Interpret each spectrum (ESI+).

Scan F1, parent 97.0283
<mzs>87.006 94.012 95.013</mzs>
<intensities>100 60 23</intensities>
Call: Likely formula C5H4O2 ([M+H]+, ion C5H5O2+). Some main peaks are unassigned, so the spectrum may be mixed. RT 13.4 min.

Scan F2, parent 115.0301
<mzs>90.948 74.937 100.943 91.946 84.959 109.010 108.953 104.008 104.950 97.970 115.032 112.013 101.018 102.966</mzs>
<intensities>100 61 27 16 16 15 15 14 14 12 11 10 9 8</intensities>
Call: Reads as inorganic or metal-containing ion. This scan alone may not settle the call. (p = 0.72). RT 13.4 min.

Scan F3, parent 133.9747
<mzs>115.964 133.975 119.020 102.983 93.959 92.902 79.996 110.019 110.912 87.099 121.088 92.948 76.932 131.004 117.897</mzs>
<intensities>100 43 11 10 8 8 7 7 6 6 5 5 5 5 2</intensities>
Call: Reads as inorganic or metal-containing ion. This scan alone may not settle the call. (p = 0.78). RT 13.3 min.

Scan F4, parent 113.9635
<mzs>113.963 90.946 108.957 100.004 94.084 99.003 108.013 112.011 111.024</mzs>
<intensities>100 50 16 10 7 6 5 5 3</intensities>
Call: Reads as inorganic or metal-containing ion. (p = 0.80). RT 13.4 min.

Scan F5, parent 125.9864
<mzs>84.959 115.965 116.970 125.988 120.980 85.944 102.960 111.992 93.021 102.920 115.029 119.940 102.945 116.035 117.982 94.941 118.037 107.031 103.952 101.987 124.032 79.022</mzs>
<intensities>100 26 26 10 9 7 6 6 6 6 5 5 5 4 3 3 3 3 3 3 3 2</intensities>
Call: Reads as inorganic or metal-containing ion. (p = 0.80). RT 13.4 min.

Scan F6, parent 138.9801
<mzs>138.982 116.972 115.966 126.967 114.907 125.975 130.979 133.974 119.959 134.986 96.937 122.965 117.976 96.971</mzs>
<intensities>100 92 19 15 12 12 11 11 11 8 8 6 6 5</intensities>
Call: Reads as inorganic or metal-containing ion. (p = 0.80). RT 13.3 min.

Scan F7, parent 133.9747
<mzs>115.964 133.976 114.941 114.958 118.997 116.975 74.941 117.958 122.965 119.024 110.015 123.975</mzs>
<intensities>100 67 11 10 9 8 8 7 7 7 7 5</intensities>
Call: Reads as inorganic or metal-containing ion. This scan alone may not settle the call. (p = 0.78). RT 13.3 min.

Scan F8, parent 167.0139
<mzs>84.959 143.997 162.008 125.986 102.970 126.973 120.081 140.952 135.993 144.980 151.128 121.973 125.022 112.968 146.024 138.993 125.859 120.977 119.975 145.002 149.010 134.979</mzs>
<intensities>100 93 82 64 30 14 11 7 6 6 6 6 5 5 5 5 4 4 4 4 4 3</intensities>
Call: Reads as manganese adduct ion (MnC6H10NO+). (p = 0.63). RT 13.4 min.

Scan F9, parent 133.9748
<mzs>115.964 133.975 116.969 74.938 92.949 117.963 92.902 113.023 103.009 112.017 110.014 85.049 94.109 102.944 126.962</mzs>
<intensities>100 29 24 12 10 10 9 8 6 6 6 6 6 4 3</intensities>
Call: Reads as inorganic or metal-containing ion. (p = 0.80). RT 13.3 min.

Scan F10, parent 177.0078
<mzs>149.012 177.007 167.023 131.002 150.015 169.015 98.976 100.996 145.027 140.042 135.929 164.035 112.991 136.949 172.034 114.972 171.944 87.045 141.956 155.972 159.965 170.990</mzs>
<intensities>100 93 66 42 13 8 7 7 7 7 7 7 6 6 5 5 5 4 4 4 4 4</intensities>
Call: Reads as metal adduct ion. (p = 0.97). RT 13.5 min.

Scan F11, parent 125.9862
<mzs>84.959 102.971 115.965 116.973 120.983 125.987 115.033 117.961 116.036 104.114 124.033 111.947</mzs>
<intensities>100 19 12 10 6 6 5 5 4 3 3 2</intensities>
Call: Reads as inorganic or metal-containing ion. (p = 0.80). RT 13.4 min.

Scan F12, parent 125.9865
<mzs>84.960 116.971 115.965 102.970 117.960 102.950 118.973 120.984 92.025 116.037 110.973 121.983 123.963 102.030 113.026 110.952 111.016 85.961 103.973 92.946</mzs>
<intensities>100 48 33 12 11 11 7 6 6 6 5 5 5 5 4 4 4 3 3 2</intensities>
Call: Reads as inorganic or metal-containing ion. (p = 0.80). RT 13.3 min.

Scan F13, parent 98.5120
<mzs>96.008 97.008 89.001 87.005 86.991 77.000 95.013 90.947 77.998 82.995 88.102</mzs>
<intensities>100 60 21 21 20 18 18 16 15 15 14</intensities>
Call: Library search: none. Formula: undetermined. RT 13.4 min.

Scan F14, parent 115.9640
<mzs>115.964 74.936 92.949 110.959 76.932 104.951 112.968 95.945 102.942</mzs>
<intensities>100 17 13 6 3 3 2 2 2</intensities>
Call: Reads as inorganic or metal-containing ion. (p = 0.80). RT 13.3 min.

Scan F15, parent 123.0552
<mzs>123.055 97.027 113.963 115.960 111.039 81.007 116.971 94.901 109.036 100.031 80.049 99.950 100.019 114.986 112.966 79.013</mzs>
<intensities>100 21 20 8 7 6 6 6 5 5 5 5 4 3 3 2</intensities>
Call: Ion formula probably C6H7N2O+. RT 13.4 min.

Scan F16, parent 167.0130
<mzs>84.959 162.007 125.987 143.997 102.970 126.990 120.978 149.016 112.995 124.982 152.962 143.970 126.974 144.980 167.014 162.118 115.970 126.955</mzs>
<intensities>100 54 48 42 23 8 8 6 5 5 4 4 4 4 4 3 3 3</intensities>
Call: Reads as inorganic or metal-containing ion. (p = 0.80). RT 13.3 min.

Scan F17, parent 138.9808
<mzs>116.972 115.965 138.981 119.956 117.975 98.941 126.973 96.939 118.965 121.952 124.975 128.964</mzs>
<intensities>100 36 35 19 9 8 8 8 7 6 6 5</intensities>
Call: Reads as inorganic or metal-containing ion. (p = 0.80). RT 13.3 min.

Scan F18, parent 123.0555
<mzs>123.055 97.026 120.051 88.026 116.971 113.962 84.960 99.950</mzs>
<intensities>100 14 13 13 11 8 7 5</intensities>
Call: Ion formula probably C6H7N2O+. RT 13.4 min.

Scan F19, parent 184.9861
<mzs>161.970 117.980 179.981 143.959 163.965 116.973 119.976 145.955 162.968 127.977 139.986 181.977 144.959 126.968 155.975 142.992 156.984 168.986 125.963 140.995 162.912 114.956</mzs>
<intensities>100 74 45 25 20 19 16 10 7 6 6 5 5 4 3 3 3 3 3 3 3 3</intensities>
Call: Reads as inorganic or metal-containing ion. (p = 0.80). RT 13.3 min.

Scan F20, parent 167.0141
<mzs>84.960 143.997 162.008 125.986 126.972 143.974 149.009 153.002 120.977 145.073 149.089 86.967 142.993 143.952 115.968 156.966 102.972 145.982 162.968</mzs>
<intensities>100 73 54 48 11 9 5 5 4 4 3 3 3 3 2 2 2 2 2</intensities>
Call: Reads as manganese adduct ion (MnC6H10NO+). (p = 0.63). RT 13.4 min.

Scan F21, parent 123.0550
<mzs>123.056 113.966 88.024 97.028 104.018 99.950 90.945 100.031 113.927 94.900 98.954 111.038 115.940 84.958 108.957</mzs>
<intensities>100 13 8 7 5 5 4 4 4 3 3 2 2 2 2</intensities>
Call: Ion formula probably C6H7N2O+. This scan alone may not settle the call. RT 13.4 min.

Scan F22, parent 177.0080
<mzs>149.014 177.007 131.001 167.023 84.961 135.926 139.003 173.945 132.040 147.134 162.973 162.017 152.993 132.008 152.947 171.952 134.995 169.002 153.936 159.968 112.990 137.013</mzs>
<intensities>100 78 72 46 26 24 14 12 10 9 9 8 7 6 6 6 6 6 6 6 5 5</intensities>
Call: Reads as metal adduct ion. This scan alone may not settle the call. (p = 0.95). RT 13.4 min.

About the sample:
Sample origin: Mus musculus
MS platform: Bruker impact HD (Q-TOF)
Preparation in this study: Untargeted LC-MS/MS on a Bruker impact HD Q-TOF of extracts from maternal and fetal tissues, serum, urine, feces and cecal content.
Time: embryonic day 17.5
Material: maternal liver
Study: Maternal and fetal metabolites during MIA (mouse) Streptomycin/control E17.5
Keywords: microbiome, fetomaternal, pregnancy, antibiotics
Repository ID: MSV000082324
